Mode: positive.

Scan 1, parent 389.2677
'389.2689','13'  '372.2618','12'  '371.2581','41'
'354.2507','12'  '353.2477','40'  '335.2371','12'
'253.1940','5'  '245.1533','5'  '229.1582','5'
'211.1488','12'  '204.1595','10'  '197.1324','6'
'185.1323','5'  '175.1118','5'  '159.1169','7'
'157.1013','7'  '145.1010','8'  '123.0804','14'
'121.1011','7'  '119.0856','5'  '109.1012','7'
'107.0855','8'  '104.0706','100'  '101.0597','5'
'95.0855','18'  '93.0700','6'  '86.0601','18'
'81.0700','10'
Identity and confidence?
Ion formula C24H37O4+; adduct and structure open. Retention time: 185 s.

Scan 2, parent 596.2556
'480.2772','10'  '463.2702','34'  '462.2670','100' [C22H40NO9+]
'338.2555','20'  '337.2521','72' [C24H33O+]  '320.2450','9'
'319.2415','34' [C24H31+]  '241.1946','8' [C18H25+]  '227.1786','12' [C17H23+]
'227.1432','26' [C16H19O+]  '225.1638','7' [C17H21+]  '223.1480','6' [C17H19+]
'213.1636','16' [C16H21+]  '211.1479','7' [C16H19+]  '209.1324','28' [C16H17+]
'208.0637','24' [C7H14NO4S+]  '199.1479','15' [C15H19+]  '185.1322','7' [C14H17+]
'171.1169','5' [C13H15+]  '159.1169','11' [C12H15+]  '157.1011','7' [C12H13+]
'147.1167','6' [C11H15+]  '145.1010','6' [C11H13+]  '133.1010','6'
'126.0219','73' [C2H8NO3S+]  '119.0854','5' [C9H11+]  '107.0855','8' [C8H11+]
'81.0700','5' [C6H9+]
What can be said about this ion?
Tentatively 3-Sulfocholyltaurine, CC(CCC(=O)NCCS(=O)(=O)O)C1CCC2C3C(O)CC4CC(OS(=O)(=O)O)CCC4(C)C3CC(O)C12C or a related isomer (C26H45NO10S2, [M+H]+). Likely class: Steroids and steroid derivatives. Estimated probability 0.52. Retention time: 186 s.
Candidates for C26H45NO10S2 [M+H]+, with the chance of each: 40% 3-Sulfocholyltaurine, CC(CCC(=O)NCCS(=O)(=O)O)C1CCC2C3C(O)CC4CC(OS(=O)(=O)O)CCC4(C)C3CC(O)C12C | 13% CC(CCC(=O)NCCS(=O)(=O)O)C1CCC2C3C(OS(=O)(=O)O)CC4CC(O)CCC4(C)C3CC(O)C12C | 6% CC(CCC(=O)NCCS(=O)(=O)O)C1CCC2C3C(OS(=O)(=O)O)C(O)C4CC(O)CCC4(C)C3CCC12C | 41% other

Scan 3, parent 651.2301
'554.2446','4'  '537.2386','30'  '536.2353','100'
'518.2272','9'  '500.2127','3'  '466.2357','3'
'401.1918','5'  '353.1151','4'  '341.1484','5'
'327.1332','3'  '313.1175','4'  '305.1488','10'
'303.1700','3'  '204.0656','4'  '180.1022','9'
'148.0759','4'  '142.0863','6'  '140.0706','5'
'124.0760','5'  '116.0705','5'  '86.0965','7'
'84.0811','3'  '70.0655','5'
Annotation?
Low-mass fragments fit 124.0760 C7H10NO+, 116.0705 C5H10NO2+, 86.0965 C5H12N+, 70.0655 C4H8N+. Retention time: 187 s.

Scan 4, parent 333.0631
'333.0625','100' [C12H14N4NaO4S+ (precursor)]  '315.1947','5'  '315.1310','3'
'297.1854','4'  '297.1157','5'  '287.2000','4'
'269.1897','6'  '210.1121','13' [C9H14N4O2+•]  '209.1047','18'
'194.0807','3' [C10H12NO3+]  '187.1116','4'  '180.1016','6' [C10H14NO2+]
'164.0707','6' [C9H10NO2+]  '159.1173','3'  '145.1011','4'
'133.1011','4'  '131.0858','3' [C10H11+]  '121.1010','5'
'120.0808','4' [C8H10N+]  '119.0855','4' [C9H11+]  '116.0706','8' [C5H10NO2+]
'109.1010','3' [C8H13+]  '107.0854','6' [C8H11+]  '105.0698','4' [C8H9+]
'95.0856','5' [C7H11+]  '93.0698','4' [C7H9+]  '81.0700','5' [C6H9+]
'70.0655','4' [C4H8N+]
What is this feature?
Ion formula C12H14N4NaO4S+; adduct and structure open. This ion alone may not settle the call. Estimated probability 0.98. Retention time: 187 s.

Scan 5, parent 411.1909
'411.1903','3' [C23H27N2O5+ (precursor)]  '266.1576','3'  '265.1542','21' [C14H21N2O3+]
'248.1280','3'  '236.1475','4'  '235.1439','27' [C13H19N2O2+]
'218.1177','6' [C13H16NO2+]  '178.0578','11'  '177.0545','100' [C10H9O3+ feruloyl acylium]
'148.0473','3'  '147.0439','37' [C9H7O2+ coumaroyl acylium]  '145.0283','22' [C9H5O2+]
'89.1073','4'  '72.0810','3'
What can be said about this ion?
Likely COc1cc(C=CC(=O)NCCCCNC(=O)C=Cc2ccc(O)cc2)ccc1O (C23H26N2O5, [M+H]+). Likely class: Cinnamic acids and derivatives. Estimated probability 0.72. Retention time: 188 s.
Candidates for C23H26N2O5 [M+H]+, with the chance of each: 72% COc1cc(C=CC(=O)NCCCCNC(=O)C=Cc2ccc(O)cc2)ccc1O | 4% Coumaroyl feruloylputrescine, COc1cc(C=CC(=O)N(CCCCN)C(=O)C=Cc2ccc(O)cc2)ccc1O | 24% other

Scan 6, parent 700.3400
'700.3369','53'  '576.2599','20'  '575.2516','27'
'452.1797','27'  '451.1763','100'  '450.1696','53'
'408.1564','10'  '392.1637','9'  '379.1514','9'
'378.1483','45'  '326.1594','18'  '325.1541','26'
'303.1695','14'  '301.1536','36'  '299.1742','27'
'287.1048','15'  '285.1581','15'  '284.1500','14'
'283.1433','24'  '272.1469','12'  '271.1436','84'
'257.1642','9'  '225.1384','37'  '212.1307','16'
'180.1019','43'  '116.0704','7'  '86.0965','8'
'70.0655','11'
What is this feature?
Low-mass fragments fit 116.0704 C5H10NO2+, 86.0965 C5H12N+, 70.0655 C4H8N+. Retention time: 189 s.

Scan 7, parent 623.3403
'592.3216','13'  '591.3175','32' [C33H43N4O6+]  '468.2483','17' [C26H34N3O5+]
'467.2388','52' [C26H33N3O5+•]  '466.2336','100' [C26H32N3O5+]  '463.2047','13'
'453.2216','19'  '452.2173','8' [C25H30N3O5+]  '437.2260','12' [C22H33N2O7+]
'344.1720','19' [C16H26NO7+]  '343.1654','25' [C19H23N2O4+]  '340.1370','14'
'339.1324','15' [C19H19N2O4+]  '338.1220','13'  '314.1569','15' [C13H22N4O5+•]
'313.1519','17'  '312.1422','25' [C13H20N4O5+•]  '311.1377','20' [C18H19N2O3+]
'301.1539','9' [C17H21N2O3+]  '299.1378','18' [C17H19N2O3+]  '288.1414','11' [C11H20N4O5+•]
'287.1386','11' [C16H19N2O3+]  '180.1019','14' [C10H14NO2+]  '167.0899','9'
'166.0865','24' [C9H12NO2+]  '164.0706','18' [C9H10NO2+]  '148.0757','17' [C9H10NO+]
'140.0706','17' [C7H10NO2+]
What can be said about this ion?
Best ion formula, uncertain: C34H47N4O7+. A better scan would help confirm this. Estimated probability 0.69. Retention time: 190 s.

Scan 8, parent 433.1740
'433.1727','100' [C23H26N2NaO5+ (precursor)]  '335.2203','6'  '180.1014','3' [C10H14NO2+]
'159.1167','3' [C12H15+]  '147.1172','5' [C11H15+]  '145.1011','3' [C11H13+]
'135.1166','3' [C10H15+]  '133.1013','5'  '131.0852','3' [C10H11+]
'125.0962','4' [C8H13O+]  '124.0393','26' [C6H6NO2+]  '123.1166','3' [C9H15+]
'121.1011','6'  '119.0854','3' [C9H11+]  '109.1011','7' [C8H13+]
'109.0646','3' [C7H9O+]  '107.0856','6' [C8H11+]  '99.0804','3' [C6H11O+]
'95.0854','5' [C7H11+]  '93.0700','4' [C7H9+]  '86.0963','4' [C5H12N+]
'86.0601','3' [C4H8NO+]  '84.0810','5' [C5H10N+]  '81.0700','7' [C6H9+]
'72.0811','3' [C4H10N+]  '70.0654','4' [C4H8N+]  '69.0703','5' [C5H9+]
'67.0546','3' [C5H7+]
Which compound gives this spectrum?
[M+Na]+ of C23H26N2O5; best candidate, uncertain: COc1cc(C=CC(=O)NCCCCNC(=O)C=Cc2ccc(O)cc2)ccc1O. Likely class: Cinnamic acids and derivatives. This ion alone may not settle the call. Estimated probability 0.64. Retention time: 190 s.

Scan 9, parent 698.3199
'698.3243','19' [C35H48N5O8S+ (precursor)]  '685.7476','2'  '574.2404','9'
'573.2358','17' [C28H37N4O7S+]  '451.1728','26'  '450.1692','100' [C21H28N3O6S+]
'408.1583','11' [C19H26N3O5S+]  '325.1547','12'  '303.1689','9'
'302.1578','3'  '301.1545','22'  '299.1379','3'
'287.1067','3'  '285.1582','3'  '284.1493','15'
'283.1433','23'  '271.1426','3'  '225.1387','8'
'180.1020','18' [C10H14NO2+]  '177.0544','4'  '137.0598','3'
'120.0811','4'  '116.0708','9' [C5H10NO2+]  '86.0965','13' [C5H12N+]
'84.0810','10' [C5H10N+]  '74.0603','3'  '72.0811','4' [C4H10N+]
'70.0653','13' [C4H8N+]
Best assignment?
Likely formula C35H47N5O8S ([M+H]+, ion C35H48N5O8S+). A better scan would help confirm this. Estimated probability 0.77. Retention time: 191 s.

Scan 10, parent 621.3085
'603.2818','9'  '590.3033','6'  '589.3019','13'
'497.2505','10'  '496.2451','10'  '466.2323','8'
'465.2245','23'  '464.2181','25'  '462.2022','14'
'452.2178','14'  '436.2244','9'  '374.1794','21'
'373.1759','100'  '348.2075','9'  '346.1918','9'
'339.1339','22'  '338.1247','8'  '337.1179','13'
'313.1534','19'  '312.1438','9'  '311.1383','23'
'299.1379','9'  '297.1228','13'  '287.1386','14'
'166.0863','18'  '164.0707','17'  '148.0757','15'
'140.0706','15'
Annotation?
Formula candidates: C37H41N4O5+ (score 0.09, explains 96%). Retention time: 192 s.

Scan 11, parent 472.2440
'472.2427','3' [C25H34N3O6+ (precursor)]  '348.1634','6'  '347.1602','29' [C18H23N2O5+]
'304.1730','4'  '303.1696','21' [C17H23N2O3+]  '181.1053','11'
'180.1019','100' [C10H14NO2+]  '168.0655','6' [C8H10NO3+]  '124.0756','5' [C7H10NO+]
What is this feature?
Best ion formula, uncertain: C25H34N3O6+. This ion alone may not settle the call. Estimated probability 0.50. Retention time: 193 s.

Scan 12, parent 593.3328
'593.3329','20' [C33H45N4O6+ (precursor)]  '469.2551','8'  '468.2490','11' [C26H34N3O5+]
'345.1761','20'  '344.1725','100' [C19H24N2O4+•]  '343.1653','41' [C19H23N2O4+]
'285.1588','6' [C17H21N2O2+]  '271.1438','3'  '164.0706','2'
What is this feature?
Likely formula C33H44N4O6 ([M+H]+, ion C33H45N4O6+). Estimated probability 0.74. Retention time: 193 s.
Candidates for C33H44N4O6 [M+H]+, with the chance of each: 16% CCC1=C(C)C(Cc2[nH]c(C=C3N=C(CC4NC(=O)C(C)C4CC)C(C)=C3CCC(=O)O)c(CCC(=O)O)c2C)NC1=O (in silico) | 84% other

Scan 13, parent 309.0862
'309.0861','99' [C17H13N2O4+ (precursor)]  '282.0947','9'  '281.0915','46' [C16H13N2O3+]
'264.0843','20'  '263.0811','100' [C16H11N2O2+]  '235.0867','2'
'206.0836','5'  '81.0699','2'
Annotation?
Likely Flazin, O=C(O)c1cc2c([nH]c3ccccc32)c(-c2ccc(CO)o2)n1 (C17H12N2O4, [M+H]+). Estimated probability 0.75. Retention time: 195 s.
Candidates for C17H12N2O4 [M+H]+, with the chance of each: 75% Flazin, O=C(O)c1cc2c([nH]c3ccccc32)c(-c2ccc(CO)o2)n1 | 25% other

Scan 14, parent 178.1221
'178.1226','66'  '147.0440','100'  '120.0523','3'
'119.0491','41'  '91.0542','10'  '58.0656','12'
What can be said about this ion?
Likely formula C11H16NO ([M]+, ion C11H16NO+). Retention time: 198 s.

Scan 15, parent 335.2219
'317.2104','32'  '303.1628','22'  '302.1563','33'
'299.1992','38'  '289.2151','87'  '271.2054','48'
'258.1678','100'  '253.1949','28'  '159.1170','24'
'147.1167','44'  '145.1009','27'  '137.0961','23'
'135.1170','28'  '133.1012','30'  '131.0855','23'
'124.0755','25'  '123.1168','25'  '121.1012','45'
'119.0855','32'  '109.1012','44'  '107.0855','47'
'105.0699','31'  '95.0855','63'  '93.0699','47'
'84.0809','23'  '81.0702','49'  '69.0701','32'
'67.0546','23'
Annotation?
Mass differences fit H2O to 317.2104, CH2O2 + H2O to 271.2054. Low-mass fragments fit 159.1170 C12H15+, 147.1167 C11H15+, 145.1009 C11H13+, 135.1170 C10H15+, 131.0855 C10H11+, 123.1168 C9H15+, 119.0855 C9H11+, 109.1012 C8H13+, 107.0855 C8H11+, 105.0699 C8H9+, 95.0855 C7H11+, 93.0699 C7H9+, 84.0809 C5H10N+, 81.0702 C6H9+, 69.0701 C5H9+, 67.0546 C5H7+. Commonly read as 84.0809 (lysine or pipecolate immonium), though other structures fit. Retention time: 198 s.

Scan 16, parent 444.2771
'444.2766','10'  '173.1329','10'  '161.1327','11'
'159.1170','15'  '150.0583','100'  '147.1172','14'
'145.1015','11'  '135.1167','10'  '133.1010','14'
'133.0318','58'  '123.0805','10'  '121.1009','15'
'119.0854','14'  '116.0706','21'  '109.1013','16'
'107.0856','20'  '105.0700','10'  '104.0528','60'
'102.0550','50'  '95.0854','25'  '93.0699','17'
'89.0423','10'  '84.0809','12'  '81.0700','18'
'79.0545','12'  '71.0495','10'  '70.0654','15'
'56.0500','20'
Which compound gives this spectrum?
Formula candidates: C23H42NO5S+ (score 0.74, explains 100%). Assuming C23H42NO5S+: main product ions: 173.1329 C13H17+, 161.1327 C12H17+, 159.1170 C12H15+, 150.0583 C5H12NO2S+, 147.1172 C11H15+, 145.1015 C11H13+, 135.1167 C10H15+, 133.0318 C5H9O2S+, 123.0805 C8H11O+, 119.0854 C9H11+, 116.0706 C5H10NO2+, 109.1013 C8H13+, 107.0856 C8H11+, 105.0700 C8H9+, 104.0528 C4H10NS+, 102.0550 C4H8NO2+, 95.0854 C7H11+, 93.0699 C7H9+, 89.0423 C4H9S+, 84.0809 C5H10N+, 81.0700 C6H9+, 79.0545 C6H7+, 71.0495 C4H7O+, 70.0654 C4H8N+, 56.0500 C3H6N+. Retention time: 198 s.

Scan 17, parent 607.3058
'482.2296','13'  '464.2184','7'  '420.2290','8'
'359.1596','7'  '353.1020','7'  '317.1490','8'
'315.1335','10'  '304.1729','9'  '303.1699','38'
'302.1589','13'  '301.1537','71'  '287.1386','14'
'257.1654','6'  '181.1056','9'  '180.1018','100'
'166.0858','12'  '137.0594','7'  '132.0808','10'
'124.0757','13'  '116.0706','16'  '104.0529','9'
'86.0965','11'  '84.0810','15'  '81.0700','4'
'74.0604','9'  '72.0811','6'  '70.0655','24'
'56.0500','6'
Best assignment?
Low-mass fragments fit 132.0808 C9H10N+, 116.0706 C5H10NO2+, 86.0965 C5H12N+, 84.0810 C5H10N+, 74.0604 C3H8NO+, 72.0811 C4H10N+, 70.0655 C4H8N+, 56.0500 C3H6N+. Commonly read as 70.0655 (proline immonium), though other structures fit. Retention time: 199 s.

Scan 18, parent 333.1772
'333.1796','47' [C16H26N2NaO4+ (precursor)]  '315.1990','4'  '303.1654','2'
'302.1604','15' [C15H23N2NaO3+•]  '301.1539','28' [C15H22N2NaO3+]  '291.1328','2'
'287.1392','2'  '286.1867','3'  '286.1308','3'
'269.1902','2'  '260.1515','7'  '258.1680','17'
'257.1646','100' [C16H21N2O+]  '255.1491','3'  '245.1285','8' [C14H17N2O2+]
'243.1493','6' [C15H19N2O+]  '242.1411','4'  '241.1340','4'
'240.1420','2'  '228.1252','4'  '227.1187','4'
'162.0913','5' [C10H12NO+]  '134.0963','2'  '120.0808','6' [C8H10N+]
'109.1012','2'  '107.0856','2'  '95.0855','3'
'81.0701','3'
Best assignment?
Best ion formula, uncertain: C16H26N2NaO4+. This spectrum alone may not be enough to confirm it. Estimated probability 0.68. Retention time: 200 s.

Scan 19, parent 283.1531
'248.1359','10'  '247.1326','54' [C15H19O3+]  '219.1016','7' [C13H15O3+]
'211.0962','4' [C11H15O4+]  '206.0893','16'  '205.0859','100' [C12H13O3+]
'203.1430','5' [C14H19O+]  '194.0892','10'  '193.0858','73' [C11H13O3+]
'187.0755','3'  '181.0496','5' [C9H9O4+]  '177.0548','3'
'175.0754','7'  '165.0546','6' [C9H9O3+]  '163.0390','3'
'161.0960','10' [C11H13O+]  '152.0424','8'  '151.0390','89' [C8H7O3+]
'149.0960','6' [C10H13O+]  '139.0389','7' [C7H7O3+]  '121.0648','3'
'107.0856','3'  '107.0490','17' [C7H7O+]  '95.0855','3'
'84.0808','2'  '81.0700','4'  '73.0650','4'
'55.0548','4'
What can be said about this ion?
Likely formula C15H22O5 ([M+H]+, ion C15H23O5+). Estimated probability 0.88. Retention time: 200 s.

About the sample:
Source: Mus musculus
Acquired on: Q Exactive
Preparation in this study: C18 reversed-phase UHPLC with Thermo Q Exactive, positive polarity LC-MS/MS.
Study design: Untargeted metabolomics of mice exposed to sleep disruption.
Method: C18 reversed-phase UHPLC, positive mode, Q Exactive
Strain: C57BL/6N
Treatment: sleep disruption (group not specified)
Dataset: ONR MouseStudy
Keywords: Sleep disruption
